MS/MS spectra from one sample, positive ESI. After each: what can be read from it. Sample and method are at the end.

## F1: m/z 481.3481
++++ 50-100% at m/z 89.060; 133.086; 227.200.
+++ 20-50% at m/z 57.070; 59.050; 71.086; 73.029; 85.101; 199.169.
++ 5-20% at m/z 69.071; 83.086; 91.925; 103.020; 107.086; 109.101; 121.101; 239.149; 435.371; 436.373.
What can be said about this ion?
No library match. Candidate ion formulas, none certain: C23H49N2O8+ (score 0.17, explains 86%). Fragments with one fitting formula: 109.101 C8H13+, 107.086 C8H11+, 89.060 C4H9O2+, 85.101 C6H13+, 83.086 C6H11+, 73.029 C3H5O2+, 71.086 C5H11+, 69.071 C5H9+, 59.050 C3H7O+, 57.070 C4H9+. Retention time: 494 s.

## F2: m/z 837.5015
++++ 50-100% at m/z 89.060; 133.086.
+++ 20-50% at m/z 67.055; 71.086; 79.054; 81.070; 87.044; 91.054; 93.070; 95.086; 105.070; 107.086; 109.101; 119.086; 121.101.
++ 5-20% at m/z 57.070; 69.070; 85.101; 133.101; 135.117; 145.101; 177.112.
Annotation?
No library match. Formula: undetermined. Fragments with one fitting formula: 145.101 C11H13+, 135.117 C10H15+, 119.086 C9H11+, 109.101 C8H13+, 107.086 C8H11+, 105.070 C8H9+, 95.086 C7H11+, 93.070 C7H9+, 91.054 C7H7+, 89.060 C4H9O2+, 87.044 C4H7O2+, 85.101 C6H13+, 81.070 C6H9+, 79.054 C6H7+, 71.086 C5H11+, 69.070 C5H9+, 67.055 C5H7+, 57.070 C4H9+. Retention time: 494 s.

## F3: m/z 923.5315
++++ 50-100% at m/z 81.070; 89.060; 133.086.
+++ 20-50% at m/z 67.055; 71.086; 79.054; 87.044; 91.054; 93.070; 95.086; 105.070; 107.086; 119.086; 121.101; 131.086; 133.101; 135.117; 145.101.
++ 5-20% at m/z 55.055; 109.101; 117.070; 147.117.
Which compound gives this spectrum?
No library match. Formula: undetermined. Fragments with one fitting formula: 147.117 C11H15+, 145.101 C11H13+, 135.117 C10H15+, 131.086 C10H11+, 119.086 C9H11+, 117.070 C9H9+, 109.101 C8H13+, 107.086 C8H11+, 105.070 C8H9+, 95.086 C7H11+, 93.070 C7H9+, 91.054 C7H7+, 89.060 C4H9O2+, 87.044 C4H7O2+, 81.070 C6H9+, 79.054 C6H7+, 71.086 C5H11+, 67.055 C5H7+, 55.055 C4H7+. Retention time: 496 s.

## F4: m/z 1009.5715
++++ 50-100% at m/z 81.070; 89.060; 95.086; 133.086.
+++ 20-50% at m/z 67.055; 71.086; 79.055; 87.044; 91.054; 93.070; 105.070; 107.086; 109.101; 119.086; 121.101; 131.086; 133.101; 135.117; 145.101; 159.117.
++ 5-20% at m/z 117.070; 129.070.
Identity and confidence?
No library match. Formula: undetermined. Fragments with one fitting formula: 159.117 C12H15+, 145.101 C11H13+, 135.117 C10H15+, 131.086 C10H11+, 129.070 C10H9+, 119.086 C9H11+, 117.070 C9H9+, 109.101 C8H13+, 107.086 C8H11+, 105.070 C8H9+, 95.086 C7H11+, 93.070 C7H9+, 91.054 C7H7+, 89.060 C4H9O2+, 87.044 C4H7O2+, 81.070 C6H9+, 79.055 C6H7+, 71.086 C5H11+, 67.055 C5H7+. Retention time: 496 s.

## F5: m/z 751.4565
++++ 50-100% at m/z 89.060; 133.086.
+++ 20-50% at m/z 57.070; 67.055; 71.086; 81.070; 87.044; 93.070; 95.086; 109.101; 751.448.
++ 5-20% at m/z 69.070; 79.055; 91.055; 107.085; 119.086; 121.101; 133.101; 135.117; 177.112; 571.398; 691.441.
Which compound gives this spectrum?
Ion formula probably C41H67O12+. A better scan would help confirm this. Confidence 0.78. Retention time: 497 s.
Assigned peaks: 57.070 C4H9+ | 67.055 C5H7+ | 69.070 C5H9+ | 71.086 C5H11+ | 79.055 C6H7+ | 81.070 C6H9+ | 87.044 C4H7O2+ | 91.055 C7H7+ | 93.070 C7H9+ | 95.086 C7H11+ | 107.085 C8H11+ | 109.101 C8H13+ | 119.086 C9H11+ | 135.117 C10H15+ | 571.398 C35H55O6+ | 691.441 C39H63O10+ (loss of C2H4O2)

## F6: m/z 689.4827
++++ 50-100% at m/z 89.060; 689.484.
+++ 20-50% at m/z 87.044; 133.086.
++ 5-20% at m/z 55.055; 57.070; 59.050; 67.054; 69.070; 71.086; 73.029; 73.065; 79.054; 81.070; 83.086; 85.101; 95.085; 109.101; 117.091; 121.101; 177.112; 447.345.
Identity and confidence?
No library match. Candidate ion formulas, none certain: C37H69O11+ (score 0.42, explains 100%). Fragments with one fitting formula: 109.101 C8H13+, 95.085 C7H11+, 89.060 C4H9O2+, 87.044 C4H7O2+, 85.101 C6H13+, 83.086 C6H11+, 81.070 C6H9+, 79.054 C6H7+, 73.065 C4H9O+, 73.029 C3H5O2+, 71.086 C5H11+, 69.070 C5H9+, 67.054 C5H7+, 59.050 C3H7O+, 57.070 C4H9+, 55.055 C4H7+. Retention time: 498 s.

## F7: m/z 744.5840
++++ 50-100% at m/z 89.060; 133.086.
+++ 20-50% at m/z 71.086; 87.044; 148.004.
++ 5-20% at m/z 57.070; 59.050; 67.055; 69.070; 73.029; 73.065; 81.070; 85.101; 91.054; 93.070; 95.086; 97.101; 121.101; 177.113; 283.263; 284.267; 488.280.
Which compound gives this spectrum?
Tentatively CCCCCCCCCCCCCCCCOCCOCCOCCOCCOCCOCCOCCOCCOCCOCCOCCO or a related isomer (C38H78O12, [M+NH4]+). Confidence 0.60. Retention time: 498 s.
Possible structures for C38H78O12 [M+NH4]+ (probability): CCCCCCCCCCCCCCCCOCCOCCOCCOCCOCCOCCOCCOCCOCCOCCOCCO 0.60 | something else 0.40
Assigned peaks: 57.070 C4H9+ | 59.050 C3H7O+ | 67.055 C5H7+ | 69.070 C5H9+ | 71.086 C5H11+ | 73.029 C3H5O2+ | 73.065 C4H9O+ | 81.070 C6H9+ | 85.101 C6H13+ | 87.044 C4H7O2+ | 89.060 C4H9O2+ | 91.054 C7H7+ | 93.070 C7H9+ | 95.086 C7H11+ | 97.101 C7H13+ | 177.113 C8H17O4+ | 283.263 C18H35O2+

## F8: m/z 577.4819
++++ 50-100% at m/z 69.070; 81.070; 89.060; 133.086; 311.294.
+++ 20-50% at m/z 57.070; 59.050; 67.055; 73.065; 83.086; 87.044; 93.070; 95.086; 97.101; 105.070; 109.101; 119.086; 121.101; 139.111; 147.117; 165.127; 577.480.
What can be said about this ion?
Ion formula probably C36H65O5+. This spectrum alone may not be enough to confirm it. Confidence 0.51. Retention time: 499 s.
Assigned peaks: 57.070 C4H9+ | 59.050 C3H7O+ | 67.055 C5H7+ | 69.070 C5H9+ | 73.065 C4H9O+ | 81.070 C6H9+ | 83.086 C6H11+ | 87.044 C4H7O2+ | 93.070 C7H9+ | 95.086 C7H11+ | 97.101 C7H13+ | 105.070 C8H9+ | 109.101 C8H13+ | 119.086 C9H11+ | 139.111 C9H15O+ | 147.117 C11H15+ | 165.127 C11H17O+ | 311.294 C20H39O2+ | 577.480 C36H65O5+ precursor

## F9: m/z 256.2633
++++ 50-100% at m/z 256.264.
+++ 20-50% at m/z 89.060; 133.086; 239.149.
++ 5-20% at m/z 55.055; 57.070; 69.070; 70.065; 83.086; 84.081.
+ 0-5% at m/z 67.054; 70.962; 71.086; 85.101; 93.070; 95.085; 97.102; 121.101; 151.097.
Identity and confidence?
Likely formula C16H33NO ([M+H]+, ion C16H34NO+). Retention time: 502 s.

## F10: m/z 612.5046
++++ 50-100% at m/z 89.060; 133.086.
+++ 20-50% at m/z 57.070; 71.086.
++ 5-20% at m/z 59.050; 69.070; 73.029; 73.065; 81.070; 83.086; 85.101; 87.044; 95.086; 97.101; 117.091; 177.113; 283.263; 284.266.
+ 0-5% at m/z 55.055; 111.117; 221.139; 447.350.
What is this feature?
Tentatively CCCCCCCCCCCCOCCOCCOCCOCCOCCOCCOCCOCCOCCCC or a related isomer (C32H66O9, [M+NH4]+). Class: Organooxygen compounds. Confidence 0.62. Retention time: 502 s.
Possible structures for C32H66O9 [M+NH4]+ (probability): CCCCCCCCCCCCOCCOCCOCCOCCOCCOCCOCCOCCOCCCC 0.62 | CCCCCCCCCCCCCCCCOCCOCCOCCOCCOCCOCCOCCOCCO 0.04 | something else 0.34
Assigned peaks: 57.070 C4H9+ | 59.050 C3H7O+ | 69.070 C5H9+ | 71.086 C5H11+ | 73.029 C3H5O2+ | 73.065 C4H9O+ | 81.070 C6H9+ | 83.086 C6H11+ | 85.101 C6H13+ | 87.044 C4H7O2+ | 95.086 C7H11+ | 97.101 C7H13+ | 117.091 C6H13O2+ | 283.263 C18H35O2+

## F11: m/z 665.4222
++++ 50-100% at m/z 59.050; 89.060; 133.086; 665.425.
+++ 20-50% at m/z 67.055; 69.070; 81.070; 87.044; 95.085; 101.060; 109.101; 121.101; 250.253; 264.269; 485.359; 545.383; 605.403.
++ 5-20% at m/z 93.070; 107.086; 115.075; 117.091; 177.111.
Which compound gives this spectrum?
Ion formula probably C35H62NaO10+. Confidence 0.77. Retention time: 504 s.
Assigned peaks: 59.050 C3H7O+ | 67.055 C5H7+ | 69.070 C5H9+ | 81.070 C6H9+ | 87.044 C4H7O2+ | 93.070 C7H9+ | 95.085 C7H11+ | 101.060 C5H9O2+ | 107.086 C8H11+ | 109.101 C8H13+ | 115.075 C6H11O2+ | 117.091 C6H13O2+ | 485.359 C29H50NaO4+ | 605.403 C33H58NaO8+ (loss of C2H4O2) | 665.425 C35H62NaO10+ precursor

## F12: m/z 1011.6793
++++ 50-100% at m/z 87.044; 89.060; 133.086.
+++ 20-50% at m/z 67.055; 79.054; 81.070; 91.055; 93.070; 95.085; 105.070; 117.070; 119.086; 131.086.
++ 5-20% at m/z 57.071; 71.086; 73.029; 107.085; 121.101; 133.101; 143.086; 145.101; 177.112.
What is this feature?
Likely formula C50H100O18 ([M+Na]+, ion C50H100NaO18+). This ion alone may not settle the call. Confidence 0.84. Retention time: 506 s.
Assigned peaks: 57.071 C4H9+ | 67.055 C5H7+ | 71.086 C5H11+ | 73.029 C3H5O2+ | 79.054 C6H7+ | 81.070 C6H9+ | 87.044 C4H7O2+ | 89.060 C4H9O2+ | 91.055 C7H7+ | 93.070 C7H9+ | 95.085 C7H11+ | 105.070 C8H9+ | 107.085 C8H11+ | 117.070 C9H9+ | 119.086 C9H11+ | 131.086 C10H11+ | 143.086 C11H11+ | 145.101 C11H13+ | 177.112 C8H17O4+

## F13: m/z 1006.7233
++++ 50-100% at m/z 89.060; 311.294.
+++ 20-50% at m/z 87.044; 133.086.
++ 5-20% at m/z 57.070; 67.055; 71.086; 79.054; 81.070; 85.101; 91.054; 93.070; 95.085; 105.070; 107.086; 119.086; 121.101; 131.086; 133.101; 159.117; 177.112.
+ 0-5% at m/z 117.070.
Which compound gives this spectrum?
Likely formula C50H100O18 ([M+NH4]+, ion C50H104NO18+). Confidence 0.89. Retention time: 506 s.
Possible structures for C50H100O18 [M+NH4]+ (probability): CCCCCCCCCCCCCCCCCC(=O)OCCOCCOCCOCCOCCOCCOCCOCCOCCOCCOCCOCCOCCOCCOCCOCCO (in silico) 0.16 | something else 0.84
Assigned peaks: 57.070 C4H9+ | 67.055 C5H7+ | 71.086 C5H11+ | 79.054 C6H7+ | 81.070 C6H9+ | 85.101 C6H13+ | 87.044 C4H7O2+ | 89.060 C4H9O2+ | 91.054 C7H7+ | 93.070 C7H9+ | 95.085 C7H11+ | 105.070 C8H9+ | 107.086 C8H11+ | 119.086 C9H11+ | 131.086 C10H11+ | 159.117 C12H15+ | 177.112 C8H17O4+ | 311.294 C20H39O2+

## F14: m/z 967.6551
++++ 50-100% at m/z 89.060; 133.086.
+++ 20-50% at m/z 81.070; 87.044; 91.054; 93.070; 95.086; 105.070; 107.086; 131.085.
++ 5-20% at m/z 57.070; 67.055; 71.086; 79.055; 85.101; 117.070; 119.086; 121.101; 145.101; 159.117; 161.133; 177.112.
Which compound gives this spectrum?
Likely formula C48H96O17 ([M+Na]+, ion C48H96NaO17+). This ion alone may not settle the call. Confidence 0.70. Retention time: 507 s.
Assigned peaks: 57.070 C4H9+ | 67.055 C5H7+ | 71.086 C5H11+ | 79.055 C6H7+ | 81.070 C6H9+ | 85.101 C6H13+ | 87.044 C4H7O2+ | 89.060 C4H9O2+ | 91.054 C7H7+ | 93.070 C7H9+ | 95.086 C7H11+ | 105.070 C8H9+ | 107.086 C8H11+ | 117.070 C9H9+ | 119.086 C9H11+ | 131.085 C10H11+ | 145.101 C11H13+ | 159.117 C12H15+ | 161.133 C12H17+ | 177.112 C8H17O4+

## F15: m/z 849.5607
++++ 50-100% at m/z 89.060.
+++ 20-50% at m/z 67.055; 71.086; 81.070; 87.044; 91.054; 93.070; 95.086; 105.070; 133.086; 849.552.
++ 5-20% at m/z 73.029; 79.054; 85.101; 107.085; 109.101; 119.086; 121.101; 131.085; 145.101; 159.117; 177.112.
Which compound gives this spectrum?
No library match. Formula: undetermined. Fragments with one fitting formula: 159.117 C12H15+, 145.101 C11H13+, 131.085 C10H11+, 119.086 C9H11+, 109.101 C8H13+, 107.085 C8H11+, 105.070 C8H9+, 95.086 C7H11+, 93.070 C7H9+, 91.054 C7H7+, 89.060 C4H9O2+, 87.044 C4H7O2+, 85.101 C6H13+, 81.070 C6H9+, 79.054 C6H7+, 73.029 C3H5O2+, 71.086 C5H11+, 67.055 C5H7+. Retention time: 508 s.

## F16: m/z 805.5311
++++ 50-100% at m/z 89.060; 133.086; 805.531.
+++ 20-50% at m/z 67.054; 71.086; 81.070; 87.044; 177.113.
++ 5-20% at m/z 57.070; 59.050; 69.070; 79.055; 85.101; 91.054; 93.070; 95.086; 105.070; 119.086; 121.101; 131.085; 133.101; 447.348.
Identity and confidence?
Likely formula C40H78O14 ([M+Na]+, ion C40H78NaO14+). A better scan would help confirm this. Confidence 0.77. Retention time: 509 s.
Possible structures for C40H78O14 [M+Na]+ (probability): CCCCCCCCCCCCCCCCCC(=O)OCCOCCOCCOCCOCCOCCOCCOCCOCCOCCOCC(=O)O 0.35 | something else 0.65
Assigned peaks: 57.070 C4H9+ | 59.050 C3H7O+ | 67.054 C5H7+ | 69.070 C5H9+ | 71.086 C5H11+ | 79.055 C6H7+ | 81.070 C6H9+ | 85.101 C6H13+ | 87.044 C4H7O2+ | 89.060 C4H9O2+ | 91.054 C7H7+ | 93.070 C7H9+ | 95.086 C7H11+ | 105.070 C8H9+ | 119.086 C9H11+ | 131.085 C10H11+ | 177.113 C8H17O4+ | 805.531 C40H78NaO14+ precursor

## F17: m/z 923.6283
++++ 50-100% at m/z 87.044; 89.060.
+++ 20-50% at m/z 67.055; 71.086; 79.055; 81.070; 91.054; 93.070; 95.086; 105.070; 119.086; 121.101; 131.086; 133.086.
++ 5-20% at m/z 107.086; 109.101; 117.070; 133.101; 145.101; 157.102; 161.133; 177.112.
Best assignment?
Ion formula probably C46H92NaO16+. A better scan would help confirm this. Confidence 0.71. Retention time: 510 s.
Possible structures for C46H92O16 [M+Na]+ (probability): CCCCCCCCCCCCCCCCCC(=O)OCCOCCOCCOCCOCCOCCOCCOCCOCCOCCOCCOCCOCCOCCO 0.29 | something else 0.71
Assigned peaks: 67.055 C5H7+ | 71.086 C5H11+ | 79.055 C6H7+ | 81.070 C6H9+ | 87.044 C4H7O2+ | 89.060 C4H9O2+ | 91.054 C7H7+ | 93.070 C7H9+ | 95.086 C7H11+ | 105.070 C8H9+ | 107.086 C8H11+ | 109.101 C8H13+ | 117.070 C9H9+ | 119.086 C9H11+ | 131.086 C10H11+ | 145.101 C11H13+ | 157.102 C12H13+ | 161.133 C12H17+ | 177.112 C8H17O4+

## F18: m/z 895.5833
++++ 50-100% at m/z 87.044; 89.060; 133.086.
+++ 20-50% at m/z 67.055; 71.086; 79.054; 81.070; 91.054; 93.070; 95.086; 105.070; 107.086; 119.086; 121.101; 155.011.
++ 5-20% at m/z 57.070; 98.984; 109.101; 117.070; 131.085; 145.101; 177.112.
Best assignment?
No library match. Formula: undetermined. Fragments with one fitting formula: 145.101 C11H13+, 131.085 C10H11+, 119.086 C9H11+, 117.070 C9H9+, 109.101 C8H13+, 107.086 C8H11+, 105.070 C8H9+, 95.086 C7H11+, 93.070 C7H9+, 91.054 C7H7+, 89.060 C4H9O2+, 87.044 C4H7O2+, 81.070 C6H9+, 79.054 C6H7+, 71.086 C5H11+, 67.055 C5H7+, 57.070 C4H9+. Retention time: 510 s.

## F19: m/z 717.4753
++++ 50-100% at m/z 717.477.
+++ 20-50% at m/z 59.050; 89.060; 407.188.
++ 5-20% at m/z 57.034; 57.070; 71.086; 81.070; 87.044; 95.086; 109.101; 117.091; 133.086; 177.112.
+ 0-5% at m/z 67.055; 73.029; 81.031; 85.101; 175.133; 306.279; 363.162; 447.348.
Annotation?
Tentatively CCCCCCCCCCCCCCCCCC(=O)OCCOCCOCCOCCOCCOCCOCCOCCOCC(=O)O or a related isomer (C36H70O12, [M+Na]+). Confidence 0.68. Retention time: 511 s.
Possible structures for C36H70O12 [M+Na]+ (probability): CCCCCCCCCCCCCCCCCC(=O)OCCOCCOCCOCCOCCOCCOCCOCCOCC(=O)O 0.68 | something else 0.32
Assigned peaks: 57.034 C3H5O+ | 57.070 C4H9+ | 59.050 C3H7O+ | 67.055 C5H7+ | 71.086 C5H11+ | 73.029 C3H5O2+ | 81.031 C3H6NaO+ | 81.070 C6H9+ | 85.101 C6H13+ | 87.044 C4H7O2+ | 89.060 C4H9O2+ | 95.086 C7H11+ | 109.101 C8H13+ | 117.091 C6H13O2+ | 175.133 C9H19O3+ | 177.112 C8H17O4+ | 363.162 C14H28NaO9+ | 407.188 C16H32NaO10+ | 717.477 C36H70NaO12+ precursor

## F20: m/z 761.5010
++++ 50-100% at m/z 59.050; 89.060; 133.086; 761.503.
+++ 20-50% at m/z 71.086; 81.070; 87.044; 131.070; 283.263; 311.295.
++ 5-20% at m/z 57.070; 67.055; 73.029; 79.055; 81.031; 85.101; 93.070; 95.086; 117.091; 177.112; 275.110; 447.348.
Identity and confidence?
Tentatively CCCCCCCCCCCCCCCCCC(=O)OCCOCCOCCOCCOCCOCCOCCOCCOCCOCC(=O)O or a related isomer (C38H74O13, [M+Na]+). A better scan would help confirm this. Confidence 0.65. Retention time: 511 s.
Possible structures for C38H74O13 [M+Na]+ (probability): CCCCCCCCCCCCCCCCCC(=O)OCCOCCOCCOCCOCCOCCOCCOCCOCCOCC(=O)O 0.65 | something else 0.35
Assigned peaks: 57.070 C4H9+ | 59.050 C3H7O+ | 67.055 C5H7+ | 71.086 C5H11+ | 73.029 C3H5O2+ | 79.055 C6H7+ | 81.031 C3H6NaO+ | 81.070 C6H9+ | 85.101 C6H13+ | 87.044 C4H7O2+ | 89.060 C4H9O2+ | 93.070 C7H9+ | 95.086 C7H11+ | 117.091 C6H13O2+ | 131.070 C6H11O3+ | 177.112 C8H17O4+ | 275.110 C10H20NaO7+ | 283.263 C18H35O2+ | 311.295 C20H39O2+ | 761.503 C38H74NaO13+ precursor

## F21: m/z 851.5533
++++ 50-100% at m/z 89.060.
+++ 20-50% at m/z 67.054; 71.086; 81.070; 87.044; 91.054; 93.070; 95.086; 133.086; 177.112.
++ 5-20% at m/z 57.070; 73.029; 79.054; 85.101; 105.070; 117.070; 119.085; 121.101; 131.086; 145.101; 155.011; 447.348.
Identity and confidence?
Ion formula probably C42H84KO14+. This ion alone may not settle the call. Confidence 0.71. Retention time: 512 s.
Assigned peaks: 57.070 C4H9+ | 67.054 C5H7+ | 71.086 C5H11+ | 73.029 C3H5O2+ | 79.054 C6H7+ | 81.070 C6H9+ | 85.101 C6H13+ | 87.044 C4H7O2+ | 89.060 C4H9O2+ | 91.054 C7H7+ | 93.070 C7H9+ | 95.086 C7H11+ | 105.070 C8H9+ | 117.070 C9H9+ | 119.085 C9H11+ | 131.086 C10H11+ | 145.101 C11H13+ | 155.011 C5H8KO3+ | 177.112 C8H17O4+ | 447.348 C28H47O4+

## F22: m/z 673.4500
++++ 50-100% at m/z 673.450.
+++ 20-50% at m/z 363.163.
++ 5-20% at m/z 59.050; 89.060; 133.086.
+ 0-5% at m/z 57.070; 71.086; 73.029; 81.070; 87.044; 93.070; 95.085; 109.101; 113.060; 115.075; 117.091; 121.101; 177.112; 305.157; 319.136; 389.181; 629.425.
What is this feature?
Tentatively CCCCCCCCCCCCCCCCCC(=O)OCCOCCOCCOCCOCCOCCOCCOCC(=O)O or a related isomer (C34H66O11, [M+Na]+). Class: Carboxylic acids and derivatives. Confidence 0.51. Retention time: 512 s.
Possible structures for C34H66O11 [M+Na]+ (probability): CCCCCCCCCCCCCCCCCC(=O)OCCOCCOCCOCCOCCOCCOCCOCC(=O)O 0.39 | something else 0.61
Assigned peaks: 57.070 C4H9+ | 59.050 C3H7O+ | 71.086 C5H11+ | 73.029 C3H5O2+ | 81.070 C6H9+ | 87.044 C4H7O2+ | 89.060 C4H9O2+ | 93.070 C7H9+ | 95.085 C7H11+ | 109.101 C8H13+ | 113.060 C6H9O2+ | 115.075 C6H11O2+ | 117.091 C6H13O2+ | 177.112 C8H17O4+ | 305.157 C12H26NaO7+ | 319.136 C12H24NaO8+ | 673.450 C34H66NaO11+ precursor

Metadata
Organism or sample type: Homo sapiens
Instrument: Q Exactive
Study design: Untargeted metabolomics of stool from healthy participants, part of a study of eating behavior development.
Sample: extract: ethanol-water (9:1); method: C18 RP-UHPLC, Q Exactive, positive mode; clinical group: healthy; material: stool
Data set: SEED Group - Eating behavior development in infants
Tags: Metabolomics
MassIVE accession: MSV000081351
